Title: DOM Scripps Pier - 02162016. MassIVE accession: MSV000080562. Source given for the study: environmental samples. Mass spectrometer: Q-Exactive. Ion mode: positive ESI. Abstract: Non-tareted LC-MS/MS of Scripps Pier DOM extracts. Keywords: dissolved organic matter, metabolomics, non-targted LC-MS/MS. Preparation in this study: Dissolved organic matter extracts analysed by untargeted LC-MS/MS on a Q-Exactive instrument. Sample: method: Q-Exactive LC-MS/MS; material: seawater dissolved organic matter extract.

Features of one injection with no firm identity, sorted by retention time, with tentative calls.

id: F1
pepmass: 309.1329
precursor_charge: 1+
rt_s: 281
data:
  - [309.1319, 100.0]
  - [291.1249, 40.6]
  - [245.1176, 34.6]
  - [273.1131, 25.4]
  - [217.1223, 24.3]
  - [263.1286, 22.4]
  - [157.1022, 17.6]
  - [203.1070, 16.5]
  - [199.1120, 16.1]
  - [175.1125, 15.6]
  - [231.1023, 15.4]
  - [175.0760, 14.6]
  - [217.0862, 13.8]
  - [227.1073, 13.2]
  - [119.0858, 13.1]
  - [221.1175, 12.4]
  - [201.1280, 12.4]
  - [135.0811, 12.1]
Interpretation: Neutral losses: 2 H2O to 273.1131, CH2O2 to 263.1286, CH2O2 + H2O to 245.1176. Fragments with one fitting formula: 157.1022 C12H13+, 135.0811 C9H11O+, 119.0858 C9H11+.

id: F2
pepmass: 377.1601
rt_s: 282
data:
  - [377.1599, 100.0, "C20H25O7+ precursor"]
  - [359.1517, 34.2]
  - [313.1427, 19.4, "C19H21O4+ loss of CH2O2 + H2O"]
  - [331.1555, 17.1, "C19H23O5+ loss of CH2O2"]
  - [285.1481, 13.8, "C18H21O3+ loss of C2H4O4"]
  - [359.1108, 12.9]
  - [267.1389, 12.3, "C18H19O2+ loss of C2H6O5"]
  - [331.1185, 11.1, "C18H19O6+ loss of C2H6O"]
  - [341.1404, 10.3, "C20H21O5+ loss of 2 H2O"]
  - [119.0862, 9.7, "C9H11+"]
  - [295.1360, 9.3]
  - [315.1595, 6.5, "C19H23O4+ loss of CH2O3"]
  - [227.1074, 6.3, "C15H15O2+ loss of C5H10O5"]
  - [241.1230, 6.3, "C16H17O2+ loss of C4H8O5"]
  - [285.1147, 6.1]
  - [332.1839, 5.9]
  - [253.1224, 5.8, "C17H17O2+ loss of C3H8O5"]
  - [109.0648, 5.8, "C7H9O+"]
Interpretation: Likely formula C20H24O7 ([M+H]+, ion C20H25O7+). Class: Prenol lipids.
Possible structures for C20H24O7 [M+H]+ (probability): Ailanthone, C=C1C(O)C2(O)OCC34C(CC5C(C)=CC(=O)C(O)C5(C)C23)OC(=O)CC14: 28%; Shinjudilactone, CC1=CC(=O)C(O)C2(C)C1CC1OC(=O)CC3C(C)C4(O)C(=O)OCC13C42: 12%; C=C1C(O)C2(O)OCC34C(CC5C(C)CC(=O)C(=O)C5(C)C23)OC(=O)CC14: 5%; something else: 55%

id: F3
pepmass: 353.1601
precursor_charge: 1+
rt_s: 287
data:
  - [353.1585, 100.0, "C18H25O7+ precursor"]
  - [335.1175, 54.6]
  - [335.1460, 52.9]
  - [289.1435, 52.5, "C17H21O4+ loss of CH2O2 + H2O"]
  - [317.1395, 47.8, "C18H21O5+ loss of 2 H2O"]
  - [271.1332, 42.3, "C17H19O3+ loss of CH6O4"]
  - [243.1386, 37.4, "C16H19O2+ loss of C2H6O5"]
  - [230.1412, 36.1]
  - [289.1079, 33.1, "C16H17O5+ loss of C2H8O2"]
  - [229.1224, 27.7, "C15H17O2+ loss of C3H8O5"]
  - [307.1555, 25.8, "C17H23O5+ loss of CH2O2"]
  - [307.1173, 24.4, "C16H19O6+ loss of C2H6O"]
  - [243.1026, 23.7, "C15H15O3+ loss of C3H10O4"]
  - [317.1028, 23.5]
  - [271.0975, 22.3, "C16H15O4+ loss of C2H10O3"]
  - [253.1224, 22.1, "C17H17O2+ loss of CH8O5"]
  - [245.1178, 22.0, "C15H17O3+ loss of C3H8O4"]
  - [215.1077, 21.9, "C14H15O2+ loss of C4H10O5"]
Interpretation: Likely formula C18H24O7 ([M+H]+, ion C18H25O7+).

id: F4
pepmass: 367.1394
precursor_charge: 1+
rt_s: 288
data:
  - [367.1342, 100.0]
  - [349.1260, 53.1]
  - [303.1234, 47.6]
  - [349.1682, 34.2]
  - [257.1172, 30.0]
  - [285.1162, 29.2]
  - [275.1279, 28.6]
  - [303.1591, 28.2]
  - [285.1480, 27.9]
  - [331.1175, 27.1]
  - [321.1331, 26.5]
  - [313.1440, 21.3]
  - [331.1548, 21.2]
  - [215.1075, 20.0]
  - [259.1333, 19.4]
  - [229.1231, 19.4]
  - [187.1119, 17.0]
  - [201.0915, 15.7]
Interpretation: Neutral losses: 2 H2O to 331.1175, CH2O2 to 321.1331, CH2O2 + H2O to 303.1234.

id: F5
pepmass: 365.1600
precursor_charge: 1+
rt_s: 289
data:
  - [348.1814, 100.0]
  - [365.1594, 94.3, "C19H25O7+ precursor"]
  - [304.1905, 86.4]
  - [347.1498, 33.1, "C19H23O6+ loss of H2O"]
  - [301.1437, 29.3, "C18H21O4+ loss of CH2O2 + H2O"]
  - [329.1390, 28.0, "C19H21O5+ loss of 2 H2O"]
  - [319.1562, 25.3]
  - [255.1385, 22.0, "C17H19O2+ loss of C2H6O5"]
  - [283.1329, 21.7, "C18H19O3+ loss of CH6O4"]
  - [200.1436, 19.5]
  - [347.1135, 18.1]
  - [301.1067, 17.6, "C17H17O5+ loss of C2H8O2"]
  - [319.1185, 16.4, "C17H19O6+ loss of C2H6O"]
  - [187.1120, 14.7, "C13H15O+ loss of C6H10O6"]
  - [273.1490, 14.2, "C17H21O3+ loss of C2H4O4"]
  - [257.1543, 12.9, "C17H21O2+ loss of C2H4O5"]
  - [227.1081, 11.9, "C15H15O2+ loss of C4H10O5"]
  - [311.1278, 11.2, "C19H19O4+ loss of 3 H2O"]
Interpretation: Likely formula C19H24O7 ([M+H]+, ion C19H25O7+).

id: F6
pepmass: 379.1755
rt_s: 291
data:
  - [379.1761, 100.0, "C20H27O7+ precursor"]
  - [361.1274, 45.0]
  - [297.1488, 25.0, "C19H21O3+ loss of CH6O4"]
  - [361.1671, 23.6]
  - [315.1598, 22.0, "C19H23O4+ loss of CH2O2 + H2O"]
  - [333.1333, 21.6, "C18H21O6+ loss of C2H6O"]
  - [269.1182, 21.5, "C17H17O3+ loss of C3H10O4"]
  - [287.1286, 20.9, "C17H19O4+ loss of C3H8O3"]
  - [343.1557, 19.4, "C20H23O5+ loss of 2 H2O"]
  - [343.1180, 18.4]
  - [241.1231, 17.8, "C16H17O2+ loss of C4H10O5"]
  - [243.1386, 17.5, "C16H19O2+ loss of C4H8O5"]
  - [255.1381, 17.5, "C17H19O2+ loss of C3H8O5"]
  - [315.1230, 17.5, "C18H19O5+ loss of C2H8O2"]
  - [273.1490, 16.3, "C17H21O3+ loss of C3H6O4"]
  - [227.1069, 16.3, "C15H15O2+ loss of C5H12O5"]
  - [297.1125, 15.0, "C18H17O4+ loss of C2H10O3"]
  - [213.1279, 14.6, "C15H17O+ loss of C5H10O6"]
Interpretation: Likely formula C20H26O7 ([M+H]+, ion C20H27O7+).

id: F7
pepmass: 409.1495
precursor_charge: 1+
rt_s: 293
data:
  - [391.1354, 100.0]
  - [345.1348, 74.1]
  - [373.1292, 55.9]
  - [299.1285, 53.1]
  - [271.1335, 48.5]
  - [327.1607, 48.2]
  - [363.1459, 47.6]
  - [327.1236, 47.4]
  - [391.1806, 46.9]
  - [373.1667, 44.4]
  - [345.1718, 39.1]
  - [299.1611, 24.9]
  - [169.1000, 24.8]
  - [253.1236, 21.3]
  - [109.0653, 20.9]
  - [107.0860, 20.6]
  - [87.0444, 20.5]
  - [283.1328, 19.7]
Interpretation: Neutral losses: 2 H2O to 373.1292, CH2O2 + H2O to 345.1348. Fragments with one fitting formula: 109.0653 C7H9O+, 107.0860 C8H11+, 87.0444 C4H7O2+.

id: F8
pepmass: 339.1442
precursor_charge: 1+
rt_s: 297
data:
  - [339.1426, 100.0, "C17H23O7+ precursor"]
  - [303.1586, 67.7]
  - [275.1278, 65.4, "C16H19O4+ loss of CH2O2 + H2O"]
  - [321.1345, 60.0, "C17H21O6+ loss of H2O"]
  - [111.0807, 52.1, "C7H11O+"]
  - [261.1498, 45.4, "C16H21O3+ loss of CH2O4"]
  - [303.1228, 34.9, "C17H19O5+ loss of 2 H2O"]
  - [293.1376, 33.7, "C16H21O5+ loss of CH2O2"]
  - [257.1187, 31.4, "C16H17O3+ loss of CH6O4"]
  - [229.1227, 30.8, "C15H17O2+ loss of C2H6O5"]
  - [139.0507, 27.5]
  - [247.1339, 26.4, "C15H19O3+ loss of C2H4O4"]
  - [187.1119, 26.2, "C13H15O+ loss of C4H8O6"]
  - [233.1175, 25.3, "C14H17O3+ loss of C3H6O4"]
  - [215.1071, 24.4, "C14H15O2+ loss of C3H8O5"]
  - [109.0651, 24.1, "C7H9O+"]
  - [203.1073, 22.7, "C13H15O2+ loss of C4H8O5"]
  - [173.0965, 21.4, "C12H13O+ loss of C5H10O6"]
Interpretation: Likely formula C17H22O7 ([M+H]+, ion C17H23O7+).

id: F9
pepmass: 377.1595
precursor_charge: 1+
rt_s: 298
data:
  - [377.1596, 100.0, "C20H25O7+ precursor"]
  - [359.1526, 31.3]
  - [313.1435, 14.7, "C19H21O4+ loss of CH2O2 + H2O"]
  - [285.1482, 11.9, "C18H21O3+ loss of C2H4O4"]
  - [331.1572, 11.8]
  - [331.1187, 10.7, "C18H19O6+ loss of C2H6O"]
  - [341.1407, 9.9]
  - [267.1383, 6.5, "C18H19O2+ loss of C2H6O5"]
  - [253.1225, 6.1, "C17H17O2+ loss of C3H8O5"]
  - [317.1392, 5.9, "C18H21O5+ loss of C2H4O2"]
  - [295.1335, 5.8, "C19H19O3+ loss of CH6O4"]
  - [225.1269, 5.7, "C16H17O+ loss of C4H8O6"]
  - [271.1336, 5.2, "C17H19O3+ loss of C3H6O4"]
  - [185.0972, 5.1, "C13H13O+ loss of C7H12O6"]
  - [285.1140, 5.1]
  - [359.1100, 4.9]
  - [213.1295, 4.6]
  - [315.1626, 4.4]
Interpretation: Likely formula C20H24O7 ([M+H]+, ion C20H25O7+).
Possible structures for C20H24O7 [M+H]+ (probability): Ailanthone, C=C1C(O)C2(O)OCC34C(CC5C(C)=CC(=O)C(O)C5(C)C23)OC(=O)CC14: 6%; CC1C(=O)OC2CC34C5CC(C(C)(C)C)C36CC(=O)OC6OC4(C(=O)O5)C21: 5%; Shinjudilactone, CC1=CC(=O)C(O)C2(C)C1CC1OC(=O)CC3C(C)C4(O)C(=O)OCC13C42: 5%; something else: 84%

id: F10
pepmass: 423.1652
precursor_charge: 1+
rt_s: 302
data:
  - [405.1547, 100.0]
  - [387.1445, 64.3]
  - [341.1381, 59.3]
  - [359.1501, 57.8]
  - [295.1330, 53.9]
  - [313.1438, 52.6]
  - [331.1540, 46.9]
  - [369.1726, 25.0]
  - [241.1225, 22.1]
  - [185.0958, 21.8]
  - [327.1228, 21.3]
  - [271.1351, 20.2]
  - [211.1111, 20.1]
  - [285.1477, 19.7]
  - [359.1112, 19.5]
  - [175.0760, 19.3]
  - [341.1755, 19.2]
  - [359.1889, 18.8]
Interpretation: Neutral losses: H2O to 405.1547, 2 H2O to 387.1445, CH2O2 + H2O to 359.1501.

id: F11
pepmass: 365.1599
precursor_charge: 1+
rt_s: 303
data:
  - [365.1591, 100.0, "C19H25O7+ precursor"]
  - [347.1509, 52.9, "C19H23O6+ loss of H2O"]
  - [301.1430, 45.8, "C18H21O4+ loss of CH2O2 + H2O"]
  - [347.1124, 31.0]
  - [319.1550, 30.2, "C18H23O5+ loss of CH2O2"]
  - [255.1380, 28.6, "C17H19O2+ loss of C2H6O5"]
  - [329.1388, 28.3, "C19H21O5+ loss of 2 H2O"]
  - [283.1328, 22.2, "C18H19O3+ loss of CH6O4"]
  - [227.1072, 20.6, "C15H15O2+ loss of C4H10O5"]
  - [259.1336, 18.3, "C16H19O3+ loss of C3H6O4"]
  - [133.1015, 18.2, "C10H13+"]
  - [199.1120, 17.9, "C14H15O+ loss of C5H10O6"]
  - [319.1170, 16.2, "C17H19O6+ loss of C2H6O"]
  - [231.1381, 15.6, "C15H19O2+ loss of C4H6O5"]
  - [273.1493, 15.1, "C17H21O3+ loss of C2H4O4"]
  - [119.0855, 14.9, "C9H11+"]
  - [215.1078, 14.6, "C14H15O2+ loss of C5H10O5"]
  - [185.1324, 14.5, "C14H17+ loss of C5H8O7"]
Interpretation: Likely formula C19H24O7 ([M+H]+, ion C19H25O7+).

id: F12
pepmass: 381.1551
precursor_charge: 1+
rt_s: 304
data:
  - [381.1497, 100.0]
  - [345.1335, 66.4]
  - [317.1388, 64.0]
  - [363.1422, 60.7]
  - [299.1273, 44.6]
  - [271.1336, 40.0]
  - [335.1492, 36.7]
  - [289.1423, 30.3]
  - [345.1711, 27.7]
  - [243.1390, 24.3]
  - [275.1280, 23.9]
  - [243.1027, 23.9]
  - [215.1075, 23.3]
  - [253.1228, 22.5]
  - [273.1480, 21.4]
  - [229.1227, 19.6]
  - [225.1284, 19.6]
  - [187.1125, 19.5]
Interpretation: Neutral losses: 2 H2O to 345.1335, CH2O2 to 335.1492, CH2O2 + H2O to 317.1388.

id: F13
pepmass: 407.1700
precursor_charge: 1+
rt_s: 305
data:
  - [407.1711, 100.0, "C21H27O8+ precursor"]
  - [389.1634, 30.5]
  - [343.1557, 24.6, "C20H23O5+ loss of CH2O2 + H2O"]
  - [371.1492, 24.1, "C21H23O6+ loss of 2 H2O"]
  - [361.1681, 17.2]
  - [297.1488, 15.4, "C19H21O3+ loss of C2H6O5"]
  - [389.1213, 15.0]
  - [343.1176, 14.0, "C19H19O6+ loss of C2H8O2"]
  - [325.1441, 12.3, "C20H21O4+ loss of CH6O4"]
  - [361.1278, 8.6, "C19H21O7+ loss of C2H6O"]
  - [283.1333, 8.1, "C18H19O3+ loss of C3H8O5"]
  - [301.1433, 7.9, "C18H21O4+ loss of C3H6O4"]
  - [153.0544, 7.8, "C8H9O3+"]
  - [255.1375, 7.8, "C17H19O2+ loss of C4H8O6"]
  - [147.0804, 7.6, "C10H11O+"]
  - [329.1390, 7.6, "C19H21O5+ loss of C2H6O3"]
  - [109.0647, 7.5, "C7H9O+"]
  - [299.1630, 6.9]
Interpretation: Likely formula C21H26O8 ([M+H]+, ion C21H27O8+).

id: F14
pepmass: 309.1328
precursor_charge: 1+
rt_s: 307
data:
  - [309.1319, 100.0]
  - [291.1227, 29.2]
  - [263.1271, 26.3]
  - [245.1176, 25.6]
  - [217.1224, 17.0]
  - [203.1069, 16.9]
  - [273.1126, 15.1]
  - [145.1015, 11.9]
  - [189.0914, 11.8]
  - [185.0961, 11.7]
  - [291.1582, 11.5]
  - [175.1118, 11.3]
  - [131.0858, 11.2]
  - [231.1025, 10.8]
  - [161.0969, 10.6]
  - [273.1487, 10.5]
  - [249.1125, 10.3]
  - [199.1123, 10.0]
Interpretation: Neutral losses: H2O to 291.1227, 2 H2O to 273.1126, CH2O2 to 263.1271, CH2O2 + H2O to 245.1176. Fragments with one fitting formula: 145.1015 C11H13+, 131.0858 C10H11+.

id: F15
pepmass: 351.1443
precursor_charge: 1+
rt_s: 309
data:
  - [351.1432, 100.0, "C18H23O7+ precursor"]
  - [333.1338, 37.2, "C18H21O6+ loss of H2O"]
  - [305.1376, 28.8, "C17H21O5+ loss of CH2O2"]
  - [287.1281, 28.7, "C17H19O4+ loss of CH2O2 + H2O"]
  - [315.1224, 22.9, "C18H19O5+ loss of 2 H2O"]
  - [333.1707, 19.1]
  - [241.1228, 15.9, "C16H17O2+ loss of C2H6O5"]
  - [269.1180, 15.1, "C17H17O3+ loss of CH6O4"]
  - [213.1278, 15.0, "C15H17O+ loss of C3H6O6"]
  - [259.1335, 14.3, "C16H19O3+ loss of C2H4O4"]
  - [315.1594, 14.1]
  - [199.1124, 12.9, "C14H15O+ loss of C4H8O6"]
  - [273.1118, 12.8, "C16H17O4+ loss of C2H6O3"]
  - [245.1180, 12.3, "C15H17O3+ loss of C3H6O4"]
  - [217.1230, 11.9, "C14H17O2+ loss of C4H6O5"]
  - [287.1642, 11.7]
  - [227.1064, 11.1, "C15H15O2+ loss of C3H8O5"]
  - [187.1118, 10.6, "C13H15O+ loss of C5H8O6"]
Interpretation: Likely formula C18H22O7 ([M+H]+, ion C18H23O7+).

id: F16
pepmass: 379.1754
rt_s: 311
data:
  - [379.1753, 100.0, "C20H27O7+ precursor"]
  - [315.1219, 34.8, "C18H19O5+ loss of C2H8O2"]
  - [361.1237, 31.8]
  - [315.1591, 31.5, "C19H23O4+ loss of CH2O2 + H2O"]
  - [361.1708, 28.6]
  - [343.1557, 24.6, "C20H23O5+ loss of 2 H2O"]
  - [333.1343, 23.0, "C18H21O6+ loss of C2H6O"]
  - [297.1486, 19.5, "C19H21O3+ loss of CH6O4"]
  - [241.1232, 18.1, "C16H17O2+ loss of C4H10O5"]
  - [343.1188, 17.3]
  - [269.1168, 16.0, "C17H17O3+ loss of C3H10O4"]
  - [297.1112, 13.3]
  - [273.1125, 12.5, "C16H17O4+ loss of C4H10O3"]
  - [255.1387, 12.3, "C17H19O2+ loss of C3H8O5"]
  - [287.1284, 12.2, "C17H19O4+ loss of C3H8O3"]
  - [227.1069, 11.9, "C15H15O2+ loss of C5H12O5"]
  - [135.0809, 11.9, "C9H11O+"]
  - [333.1706, 11.8, "C19H25O5+ loss of CH2O2"]
Interpretation: Likely formula C20H26O7 ([M+H]+, ion C20H27O7+).

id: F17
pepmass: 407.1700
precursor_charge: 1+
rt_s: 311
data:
  - [407.1706, 100.0, "C21H27O8+ precursor"]
  - [389.1627, 38.2]
  - [343.1550, 34.2, "C20H23O5+ loss of CH2O2 + H2O"]
  - [89.0598, 25.5, "C4H9O2+"]
  - [325.1445, 24.3, "C20H21O4+ loss of CH6O4"]
  - [371.1509, 23.8, "C21H23O6+ loss of 2 H2O"]
  - [297.1494, 17.0, "C19H21O3+ loss of C2H6O5"]
  - [361.1658, 15.8, "C20H25O6+ loss of CH2O2"]
  - [283.1330, 14.6, "C18H19O3+ loss of C3H8O5"]
  - [133.0863, 12.7, "C6H13O3+"]
  - [389.1172, 10.6]
  - [343.1198, 9.7]
  - [325.1768, 9.1]
  - [345.1710, 8.4, "C20H25O5+ loss of CH2O3"]
  - [297.1146, 8.4]
  - [325.1104, 7.7]
  - [389.1313, 7.4]
  - [255.1390, 7.2, "C17H19O2+ loss of C4H8O6"]
Interpretation: Ion formula C21H27O8+; adduct and structure open.

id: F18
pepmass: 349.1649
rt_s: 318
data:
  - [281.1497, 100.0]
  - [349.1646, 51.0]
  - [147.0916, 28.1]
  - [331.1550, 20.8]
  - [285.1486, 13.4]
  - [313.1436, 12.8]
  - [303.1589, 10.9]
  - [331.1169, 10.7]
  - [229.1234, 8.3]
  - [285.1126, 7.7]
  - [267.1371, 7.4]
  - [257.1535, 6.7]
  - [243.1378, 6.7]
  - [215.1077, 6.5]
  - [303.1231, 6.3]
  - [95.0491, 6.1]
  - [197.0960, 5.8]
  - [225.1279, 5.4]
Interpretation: Likely formula C19H24O6 ([M+H]+, ion C19H25O6+).

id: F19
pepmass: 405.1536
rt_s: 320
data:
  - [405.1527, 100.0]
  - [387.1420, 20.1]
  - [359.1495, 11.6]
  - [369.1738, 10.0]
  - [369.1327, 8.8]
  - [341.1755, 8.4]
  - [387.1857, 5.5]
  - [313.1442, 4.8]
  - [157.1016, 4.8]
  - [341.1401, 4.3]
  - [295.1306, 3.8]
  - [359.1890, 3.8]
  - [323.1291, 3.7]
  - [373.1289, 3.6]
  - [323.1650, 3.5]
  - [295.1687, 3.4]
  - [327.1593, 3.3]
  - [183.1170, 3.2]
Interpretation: Neutral losses: CH4O to 373.1289, 2 H2O to 369.1327, CH2O2 to 359.1495. Fragments with one fitting formula: 157.1016 C12H13+.

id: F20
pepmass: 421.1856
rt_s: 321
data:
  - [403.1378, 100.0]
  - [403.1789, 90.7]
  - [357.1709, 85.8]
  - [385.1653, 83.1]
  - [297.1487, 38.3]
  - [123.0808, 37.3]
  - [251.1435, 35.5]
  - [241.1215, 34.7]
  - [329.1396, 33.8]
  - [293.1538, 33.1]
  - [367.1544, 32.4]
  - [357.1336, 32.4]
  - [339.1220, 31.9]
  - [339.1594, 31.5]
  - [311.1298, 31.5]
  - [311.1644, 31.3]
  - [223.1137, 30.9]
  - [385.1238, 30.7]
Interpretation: Neutral losses: 2 H2O to 385.1653, 3 H2O to 367.1544, CH2O2 + H2O to 357.1709, C6H12O6 to 241.1215. Fragments with one fitting formula: 123.0808 C8H11O+.

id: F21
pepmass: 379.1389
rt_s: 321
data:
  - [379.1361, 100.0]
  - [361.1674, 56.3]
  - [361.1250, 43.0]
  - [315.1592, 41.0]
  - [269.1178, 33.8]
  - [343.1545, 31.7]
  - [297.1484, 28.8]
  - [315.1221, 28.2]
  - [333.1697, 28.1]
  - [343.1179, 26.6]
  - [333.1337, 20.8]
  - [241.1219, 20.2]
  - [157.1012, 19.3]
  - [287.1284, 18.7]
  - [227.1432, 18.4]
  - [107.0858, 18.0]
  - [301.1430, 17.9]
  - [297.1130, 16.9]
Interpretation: Neutral losses: 2 H2O to 343.1179, CH2O2 to 333.1337, CH2O2 + H2O to 315.1221. Fragments with one fitting formula: 157.1012 C12H13+, 107.0858 C8H11+.

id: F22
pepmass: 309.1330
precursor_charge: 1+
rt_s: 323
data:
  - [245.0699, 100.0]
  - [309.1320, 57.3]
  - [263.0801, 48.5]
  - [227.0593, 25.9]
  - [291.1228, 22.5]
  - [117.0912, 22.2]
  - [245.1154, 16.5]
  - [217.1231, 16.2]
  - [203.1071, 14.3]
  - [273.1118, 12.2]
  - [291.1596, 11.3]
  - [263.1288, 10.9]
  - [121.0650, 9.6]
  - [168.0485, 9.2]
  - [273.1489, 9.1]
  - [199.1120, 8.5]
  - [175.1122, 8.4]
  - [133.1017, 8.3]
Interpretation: Tentative composition C16H21O6+. This scan alone may not settle the call.

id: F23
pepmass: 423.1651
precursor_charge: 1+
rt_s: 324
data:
  - [405.1520, 100.0]
  - [359.1493, 85.1, "C20H23O6+ loss of CH2O2 + H2O"]
  - [377.1591, 63.9, "C20H25O7+ loss of CH2O2"]
  - [313.1434, 63.8, "C19H21O4+ loss of C2H6O5"]
  - [387.1441, 57.7, "C21H23O7+ loss of 2 H2O"]
  - [341.1392, 54.1, "C20H21O5+ loss of CH6O4"]
  - [341.1753, 54.1]
  - [295.1347, 38.1, "C19H19O3+ loss of C2H8O6"]
  - [359.1866, 33.1]
  - [315.1590, 33.1, "C19H23O4+ loss of C2H4O5"]
  - [267.1387, 31.9, "C18H19O2+ loss of C3H8O7"]
  - [227.1075, 30.2, "C15H15O2+ loss of C6H12O7"]
  - [317.1393, 30.1, "C18H21O5+ loss of C3H6O4"]
  - [83.0496, 26.7, "C5H7O+"]
  - [119.0855, 24.2, "C9H11+"]
  - [173.0965, 23.0, "C12H13O+"]
  - [243.1381, 23.0, "C16H19O2+ loss of C5H8O7"]
  - [281.1189, 22.8, "C18H17O3+ loss of C3H10O6"]
Interpretation: Likely formula C21H26O9 ([M+H]+, ion C21H27O9+).
Possible structures for C21H26O9 [M+H]+ (probability): CC1=CC(=O)C(O)C2(C)C1CC1OC(=O)C(OC=O)C3C(C)C(O)C4(O)OCC13C42: 19%; CC1C(=O)OC2C(O)C34C5CC(C(C)(C)C)C36C(OC(=O)C6C)OC4(C(=O)O5)C12O: 9%; C=C1OC2OC34C(=O)OC5CC(C(C)(C)C)C2(C1O)C53C(O)C1OC(=O)C(C)C14O: 6%; COC1C(=O)OC2OC34C(=O)OC5CC(C(C)(C)C)C21C53CC1OC(=O)C(C)C14O: 5%; CC1C(=O)CC2C(O)C34C5CC(C(C)(C)C)C36C(OC(=O)C6O)OC4(C(=O)O5)C12O: 4%; something else: 57%

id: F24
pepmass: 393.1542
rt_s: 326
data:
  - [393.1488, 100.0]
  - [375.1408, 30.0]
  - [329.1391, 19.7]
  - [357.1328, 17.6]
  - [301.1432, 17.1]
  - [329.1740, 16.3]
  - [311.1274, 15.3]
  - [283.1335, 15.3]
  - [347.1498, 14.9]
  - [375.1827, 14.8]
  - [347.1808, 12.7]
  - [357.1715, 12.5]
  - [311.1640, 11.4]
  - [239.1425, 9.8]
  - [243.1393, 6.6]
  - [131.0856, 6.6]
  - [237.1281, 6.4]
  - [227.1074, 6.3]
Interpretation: Neutral losses: 2 H2O to 357.1328, CH2O2 to 347.1498, CH2O2 + H2O to 329.1391. Fragments with one fitting formula: 131.0856 C10H11+.

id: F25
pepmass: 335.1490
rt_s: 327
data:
  - [335.1479, 100.0, "C18H23O6+ precursor"]
  - [164.0708, 40.0]
  - [317.1389, 31.3, "C18H21O5+ loss of H2O"]
  - [182.0814, 30.7]
  - [271.1334, 20.9, "C17H19O3+ loss of CH2O2 + H2O"]
  - [289.1448, 19.8, "C17H21O4+ loss of CH2O2"]
  - [299.1277, 16.7, "C18H19O4+ loss of 2 H2O"]
  - [317.1754, 13.3]
  - [243.1389, 12.9, "C16H19O2+ loss of C2H4O4"]
  - [299.1653, 11.7]
  - [225.1281, 11.5, "C16H17O+ loss of C2H6O5"]
  - [253.1227, 11.4, "C17H17O2+ loss of CH6O4"]
  - [229.1231, 11.2, "C15H17O2+ loss of C3H6O4"]
  - [211.1122, 10.2, "C15H15O+ loss of C3H8O5"]
  - [95.0859, 10.0, "C7H11+"]
  - [257.1177, 9.9, "C16H17O3+ loss of C2H6O3"]
  - [187.1123, 9.8, "C13H15O+ loss of C5H8O5"]
  - [275.1287, 9.7, "C16H19O4+ loss of C2H4O2"]
Interpretation: Ion formula C18H23O6+; adduct and structure open.
